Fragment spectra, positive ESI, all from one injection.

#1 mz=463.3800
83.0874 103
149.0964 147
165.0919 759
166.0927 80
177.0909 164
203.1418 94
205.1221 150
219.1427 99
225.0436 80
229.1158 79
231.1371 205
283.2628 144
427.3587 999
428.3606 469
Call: Tentative composition C29H51O4+. This scan alone may not settle the call. Elutes at 444 s.

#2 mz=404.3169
95.0830 50
109.0819 46
120.0811 630 C8H10N+
166.0864 646 C9H12NO2+
255.2318 44 C16H31O2+
283.2645 999
284.2647 254
Call: Tentative composition C25H42NO3+. This scan alone may not settle the call. Elutes at 448 s.

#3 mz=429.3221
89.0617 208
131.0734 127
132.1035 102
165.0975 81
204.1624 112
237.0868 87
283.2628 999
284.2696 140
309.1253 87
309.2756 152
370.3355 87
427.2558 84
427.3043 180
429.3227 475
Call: Tentative composition C24H45O6+. This scan alone may not settle the call. Elutes at 449 s.

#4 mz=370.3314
83.0877 63
86.0975 735
95.0848 65 C7H11+
132.1027 999 C6H14NO2+
148.1180 44
157.1433 41
161.1358 42
243.1841 41
324.3268 44 C21H42NO+ (loss of CH2O2)
370.3319 384 C22H44NO3+ (precursor)
Call: Ion formula C22H44NO3+; adduct and structure open. This scan alone may not settle the call. Elutes at 449 s.

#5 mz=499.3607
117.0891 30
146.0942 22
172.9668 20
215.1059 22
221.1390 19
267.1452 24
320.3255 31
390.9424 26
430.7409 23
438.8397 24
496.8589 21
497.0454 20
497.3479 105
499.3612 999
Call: Ion formula C26H52NaO7+; adduct and structure open. This ion alone may not settle the call. Elutes at 449 s.

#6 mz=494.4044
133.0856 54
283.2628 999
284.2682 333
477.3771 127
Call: Ion formula C26H56NO7+; adduct and structure open. Some main peaks are unassigned, so the spectrum may be mixed. Elutes at 453 s.

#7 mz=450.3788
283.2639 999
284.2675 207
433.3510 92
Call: Ion formula C24H52NO6+; adduct and structure open. Some main peaks are unassigned, so the spectrum may be mixed. Elutes at 453 s.

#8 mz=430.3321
97.1032 44
120.0811 846 C8H10N+
166.0863 999 C9H12NO2+
167.0891 112
283.2653 386
430.3313 189 C27H44NO3+ (precursor)
Call: Ion formula C27H44NO3+; adduct and structure open. This scan alone may not settle the call. Elutes at 455 s.

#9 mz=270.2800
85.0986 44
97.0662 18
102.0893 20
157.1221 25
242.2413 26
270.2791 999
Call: Tentative composition C17H36NO+. This scan alone may not settle the call. Elutes at 455 s.

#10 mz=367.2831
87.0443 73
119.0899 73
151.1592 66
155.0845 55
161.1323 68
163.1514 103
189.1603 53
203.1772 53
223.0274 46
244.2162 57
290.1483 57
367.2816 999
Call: Tentative composition C20H40NaO4+. This scan alone may not settle the call. Elutes at 456 s.

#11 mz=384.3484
83.0840 72
95.0896 60
100.0769 70
111.1161 102 C8H15+
121.1035 67
123.1158 167 C9H15+
156.1384 103 C9H18NO+
237.2236 50
251.2341 56
303.3067 142
321.2605 63
321.3096 124
338.3423 999 C22H44NO+ (loss of CH2O2)
339.3443 444
Call: Ion formula C23H46NO3+; adduct and structure open. This scan alone may not settle the call. Elutes at 459 s.

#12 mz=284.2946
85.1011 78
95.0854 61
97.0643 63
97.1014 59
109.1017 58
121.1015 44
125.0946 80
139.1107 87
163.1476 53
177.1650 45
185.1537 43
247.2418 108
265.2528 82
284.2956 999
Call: Ion formula C18H38NO+; adduct and structure open. Elutes at 459 s.

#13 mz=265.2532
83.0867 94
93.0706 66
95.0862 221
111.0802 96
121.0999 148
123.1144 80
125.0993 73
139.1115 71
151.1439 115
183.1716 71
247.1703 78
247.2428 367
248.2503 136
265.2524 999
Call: Likely formula C18H32O ([M+H]+, ion C18H33O+). Elutes at 460 s.

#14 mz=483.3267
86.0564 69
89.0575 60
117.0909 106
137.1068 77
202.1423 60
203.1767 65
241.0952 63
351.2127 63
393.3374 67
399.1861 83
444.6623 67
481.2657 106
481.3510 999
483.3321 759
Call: Low-mass fragments fit 137.1068 C8H13N2+, 117.0909 C6H13O2+. No confident formula. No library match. Elutes at 464 s.

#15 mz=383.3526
81.0696 88 C6H9+
83.0823 86
99.1179 40
109.1010 999 C8H13+
110.1045 100
127.1106 238
192.1379 45
239.2370 61 C16H31O+
322.3184 44
338.3296 52
338.3575 48
339.3484 90
365.3425 67
Call: Ion formula C24H47O3+; adduct and structure open. This scan alone may not settle the call. Elutes at 466 s.

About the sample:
Species: Homo sapiens
Acquired on: maXis impact HD
This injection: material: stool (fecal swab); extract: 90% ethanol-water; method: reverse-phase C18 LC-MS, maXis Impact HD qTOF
Study: American Gut Phase 1 - Metabolomics
Accession: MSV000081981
